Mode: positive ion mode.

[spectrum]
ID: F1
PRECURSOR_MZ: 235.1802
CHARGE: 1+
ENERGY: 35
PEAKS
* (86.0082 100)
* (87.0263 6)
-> Best ion formula, uncertain: C14H23N2O+. Some main peaks are unassigned, so the spectrum may be mixed. RT 2859 s.

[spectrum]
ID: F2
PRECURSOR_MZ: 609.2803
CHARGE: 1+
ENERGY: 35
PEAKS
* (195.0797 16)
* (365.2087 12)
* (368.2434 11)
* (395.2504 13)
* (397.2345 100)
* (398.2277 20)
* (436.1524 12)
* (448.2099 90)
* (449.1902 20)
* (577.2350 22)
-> [M+H]+ of C33H40N2O9; best candidate, uncertain: Reserpine, COC(=O)C1C2CC3c4[nH]c5cc(OC)ccc5c4CCN3CC2CC(OC(=O)c2cc(OC)c(OC)c(OC)c2)C1OC. A better scan would help confirm this. (p = 0.50). RT 2836 s.
Possible structures for C33H40N2O9 [M+H]+ (probability): Reserpine, COC(=O)C1C2CC3c4[nH]c5cc(OC)ccc5c4CCN3CC2CC(OC(=O)c2cc(OC)c(OC)c(OC)c2)C1OC, p=50%; Methoserpidine, COC(=O)C1C2CC3c4[nH]c5ccc(OC)cc5c4CCN3CC2CC(OC(=O)c2cc(OC)c(OC)c(OC)c2)C1OC, p=21%; something else, p=29%

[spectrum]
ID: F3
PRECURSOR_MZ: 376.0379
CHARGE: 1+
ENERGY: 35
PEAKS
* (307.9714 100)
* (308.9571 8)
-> The ion is C15H17Cl3N3O2+. A better scan would help confirm this. Some main peaks are unassigned, so the spectrum may be mixed. RT 2872 s.

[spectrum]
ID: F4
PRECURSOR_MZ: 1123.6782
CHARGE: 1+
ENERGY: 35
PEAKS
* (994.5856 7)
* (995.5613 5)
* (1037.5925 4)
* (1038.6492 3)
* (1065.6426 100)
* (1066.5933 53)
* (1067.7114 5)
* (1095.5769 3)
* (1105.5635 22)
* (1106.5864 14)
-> Best ion formula, uncertain: C60H92N8NaO11+. A better scan would help confirm this. RT 2852 s.

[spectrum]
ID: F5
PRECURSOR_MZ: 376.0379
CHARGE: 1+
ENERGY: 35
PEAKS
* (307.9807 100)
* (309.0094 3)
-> The ion is C15H17Cl3N3O2+. A better scan would help confirm this. RT 2869 s.

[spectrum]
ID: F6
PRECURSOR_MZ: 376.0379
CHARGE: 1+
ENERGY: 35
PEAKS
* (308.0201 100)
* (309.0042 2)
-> The ion is C15H17Cl3N3O2+. A better scan would help confirm this. Some main peaks are unassigned, so the spectrum may be mixed. RT 2859 s.

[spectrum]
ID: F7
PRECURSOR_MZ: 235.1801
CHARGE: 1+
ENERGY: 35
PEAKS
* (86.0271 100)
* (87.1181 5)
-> Best ion formula, uncertain: C14H23N2O+. Some main peaks are unassigned, so the spectrum may be mixed. RT 2873 s.

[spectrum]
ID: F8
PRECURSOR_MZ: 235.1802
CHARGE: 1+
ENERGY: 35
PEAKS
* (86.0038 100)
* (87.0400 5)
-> Best ion formula, uncertain: C14H23N2O+. (p = 0.67). RT 2861 s.

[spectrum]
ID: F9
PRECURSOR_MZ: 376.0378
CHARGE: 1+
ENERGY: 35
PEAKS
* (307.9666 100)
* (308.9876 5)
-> [M+H]+ of C15H16Cl3N3O2; best candidate, uncertain: Prochloraz, CCCN(CCOc1c(Cl)cc(Cl)cc1Cl)C(=O)n1ccnc1. A better scan would help confirm this. (p = 0.68). RT 2870 s.
Possible structures for C15H16Cl3N3O2 [M+H]+ (probability): Prochloraz, CCCN(CCOc1c(Cl)cc(Cl)cc1Cl)C(=O)n1ccnc1, p=68%; something else, p=32%

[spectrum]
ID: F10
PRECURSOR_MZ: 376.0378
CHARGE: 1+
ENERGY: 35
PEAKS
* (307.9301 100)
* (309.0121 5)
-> The ion is C15H17Cl3N3O2+. A better scan would help confirm this. Some main peaks are unassigned, so the spectrum may be mixed. RT 2861 s.

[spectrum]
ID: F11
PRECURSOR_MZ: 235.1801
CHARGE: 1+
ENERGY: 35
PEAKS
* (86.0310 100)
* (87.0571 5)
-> Best ion formula, uncertain: C14H23N2O+. Some main peaks are unassigned, so the spectrum may be mixed. RT 2867 s.

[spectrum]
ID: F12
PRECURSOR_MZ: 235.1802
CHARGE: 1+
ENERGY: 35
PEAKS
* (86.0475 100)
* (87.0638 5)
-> Best ion formula, uncertain: C14H23N2O+. (p = 0.66). RT 2876 s.

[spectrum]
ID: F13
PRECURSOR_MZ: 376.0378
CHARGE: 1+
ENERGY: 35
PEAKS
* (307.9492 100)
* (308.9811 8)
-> The ion is C15H17Cl3N3O2+. A better scan would help confirm this. Some main peaks are unassigned, so the spectrum may be mixed. RT 2875 s.

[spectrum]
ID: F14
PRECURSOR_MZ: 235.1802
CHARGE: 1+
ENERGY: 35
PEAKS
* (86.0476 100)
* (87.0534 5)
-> Best ion formula, uncertain: C14H23N2O+. (p = 0.67). RT 2845 s.

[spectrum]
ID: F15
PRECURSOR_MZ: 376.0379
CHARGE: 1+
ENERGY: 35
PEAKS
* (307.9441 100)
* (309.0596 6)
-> Best ion formula, uncertain: C15H17Cl3N3O2+. Some main peaks are unassigned, so the spectrum may be mixed. RT 2839 s.

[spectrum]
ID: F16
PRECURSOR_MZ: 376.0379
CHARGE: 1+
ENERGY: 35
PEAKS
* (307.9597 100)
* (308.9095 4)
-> Best ion formula, uncertain: C15H17Cl3N3O2+. A better scan would help confirm this. Some main peaks are unassigned, so the spectrum may be mixed. RT 2863 s.

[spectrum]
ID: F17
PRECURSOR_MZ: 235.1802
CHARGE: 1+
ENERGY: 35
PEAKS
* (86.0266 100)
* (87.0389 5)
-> Best ion formula, uncertain: C14H23N2O+. Some main peaks are unassigned, so the spectrum may be mixed. RT 2856 s.

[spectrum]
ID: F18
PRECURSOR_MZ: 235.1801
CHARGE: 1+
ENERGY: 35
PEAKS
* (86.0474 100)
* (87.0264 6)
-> Best ion formula, uncertain: C14H23N2O+. (p = 0.67). RT 2870 s.

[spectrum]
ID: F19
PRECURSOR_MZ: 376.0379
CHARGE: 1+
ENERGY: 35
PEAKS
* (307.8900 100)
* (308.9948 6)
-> The ion is C15H17Cl3N3O2+. A better scan would help confirm this. Some main peaks are unassigned, so the spectrum may be mixed. RT 2867 s.

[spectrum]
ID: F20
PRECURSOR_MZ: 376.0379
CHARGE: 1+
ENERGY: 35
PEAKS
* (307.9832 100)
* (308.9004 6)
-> The ion is C15H17Cl3N3O2+. A better scan would help confirm this. Some main peaks are unassigned, so the spectrum may be mixed. RT 2873 s.

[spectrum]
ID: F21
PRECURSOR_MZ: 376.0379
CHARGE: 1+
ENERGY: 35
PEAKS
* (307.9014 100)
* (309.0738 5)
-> Best ion formula, uncertain: C15H17Cl3N3O2+. Some main peaks are unassigned, so the spectrum may be mixed. RT 2877 s.

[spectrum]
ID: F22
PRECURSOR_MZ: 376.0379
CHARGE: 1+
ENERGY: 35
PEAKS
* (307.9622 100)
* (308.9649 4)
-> The ion is C15H17Cl3N3O2+. A better scan would help confirm this. Some main peaks are unassigned, so the spectrum may be mixed. RT 2858 s.

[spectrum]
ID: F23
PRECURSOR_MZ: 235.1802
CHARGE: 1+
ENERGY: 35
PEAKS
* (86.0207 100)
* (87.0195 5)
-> Best ion formula, uncertain: C14H23N2O+. Some main peaks are unassigned, so the spectrum may be mixed. RT 2842 s.

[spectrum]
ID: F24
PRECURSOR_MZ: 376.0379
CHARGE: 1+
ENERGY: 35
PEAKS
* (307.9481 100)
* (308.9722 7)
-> Best ion formula, uncertain: C15H17Cl3N3O2+. A better scan would help confirm this. Some main peaks are unassigned, so the spectrum may be mixed. RT 2856 s.

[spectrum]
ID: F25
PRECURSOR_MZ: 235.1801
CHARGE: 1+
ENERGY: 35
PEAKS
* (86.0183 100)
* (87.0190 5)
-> Best ion formula, uncertain: C14H23N2O+. Some main peaks are unassigned, so the spectrum may be mixed. RT 2851 s.

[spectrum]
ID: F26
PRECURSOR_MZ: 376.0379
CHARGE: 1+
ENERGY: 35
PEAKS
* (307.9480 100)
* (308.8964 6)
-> Best ion formula, uncertain: C15H17Cl3N3O2+. A better scan would help confirm this. Some main peaks are unassigned, so the spectrum may be mixed. RT 2855 s.

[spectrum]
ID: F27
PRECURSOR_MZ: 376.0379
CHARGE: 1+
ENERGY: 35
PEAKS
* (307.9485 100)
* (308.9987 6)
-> Best ion formula, uncertain: C15H17Cl3N3O2+. A better scan would help confirm this. Some main peaks are unassigned, so the spectrum may be mixed. RT 2866 s.

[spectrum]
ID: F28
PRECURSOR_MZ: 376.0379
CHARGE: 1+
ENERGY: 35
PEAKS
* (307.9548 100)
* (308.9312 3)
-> Best ion formula, uncertain: C15H17Cl3N3O2+. A better scan would help confirm this. Some main peaks are unassigned, so the spectrum may be mixed. RT 2853 s.

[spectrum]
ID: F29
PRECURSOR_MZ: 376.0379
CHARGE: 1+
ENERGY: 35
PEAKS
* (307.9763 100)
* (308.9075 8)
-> [M+H]+ of C15H16Cl3N3O2, probably Prochloraz, CCCN(CCOc1c(Cl)cc(Cl)cc1Cl)C(=O)n1ccnc1. A better scan would help confirm this. (p = 0.81). RT 2852 s.
Possible structures for C15H16Cl3N3O2 [M+H]+ (probability): Prochloraz, CCCN(CCOc1c(Cl)cc(Cl)cc1Cl)C(=O)n1ccnc1, p=81%; something else, p=19%

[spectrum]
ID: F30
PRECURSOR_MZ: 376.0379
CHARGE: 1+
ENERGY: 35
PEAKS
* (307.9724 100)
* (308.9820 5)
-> [M+H]+ of C15H16Cl3N3O2, probably Prochloraz, CCCN(CCOc1c(Cl)cc(Cl)cc1Cl)C(=O)n1ccnc1. A better scan would help confirm this. (p = 0.82). RT 2864 s.
Possible structures for C15H16Cl3N3O2 [M+H]+ (probability): Prochloraz, CCCN(CCOc1c(Cl)cc(Cl)cc1Cl)C(=O)n1ccnc1, p=82%; something else, p=18%

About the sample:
Organism listed for the study: Cucurbita maxima
MS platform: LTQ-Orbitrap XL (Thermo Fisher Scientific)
Run details: isolate: KDRI2022_SE67_CM0001; organism: Cucurbita maxima; tissue: fruit; treatment: raw
Data set: LC-MS analysis of boiled squash
